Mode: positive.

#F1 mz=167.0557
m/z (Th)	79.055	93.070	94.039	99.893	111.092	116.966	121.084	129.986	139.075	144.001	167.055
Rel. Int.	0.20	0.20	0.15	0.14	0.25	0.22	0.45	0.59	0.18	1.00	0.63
No annotation. Elutes at 0.7 min.

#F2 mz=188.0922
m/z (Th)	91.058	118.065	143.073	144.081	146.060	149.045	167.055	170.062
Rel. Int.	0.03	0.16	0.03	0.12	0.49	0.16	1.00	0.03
Likely siloxane background ion. (p = 0.95). Elutes at 0.7 min.

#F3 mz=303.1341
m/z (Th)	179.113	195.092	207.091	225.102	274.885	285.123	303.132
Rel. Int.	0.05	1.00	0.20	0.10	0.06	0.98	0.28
[M+H]+ of C16H18N2O4; best candidate, uncertain: Aspergillspin B, OCC(O)C(O)CC(O)c1nccc2c1[nH]c1ccccc12. (p = 0.54). Elutes at 0.8 min.
Fragment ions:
m/z 195.092 C13H11N2+ (loss of C3H8O4)
m/z 225.102 C14H13N2O+ (loss of C2H6O3)
m/z 285.123 C16H17N2O3+ (loss of H2O)
m/z 303.132 C16H19N2O4+ (precursor)
Candidates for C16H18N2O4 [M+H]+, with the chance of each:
Aspergillspin B, OCC(O)C(O)CC(O)c1nccc2c1[nH]c1ccccc12: 0.54
other: 0.46

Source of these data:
The study covers: Botrytis cinerea, Bacillus subtilis
MS platform: Q Exactive HF
Preparation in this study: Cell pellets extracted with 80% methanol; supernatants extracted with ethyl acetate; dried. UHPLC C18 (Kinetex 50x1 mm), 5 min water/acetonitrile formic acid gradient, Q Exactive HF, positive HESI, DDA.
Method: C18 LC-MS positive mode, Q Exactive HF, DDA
Title: Botrytis-Bacillus - Interaction
MassIVE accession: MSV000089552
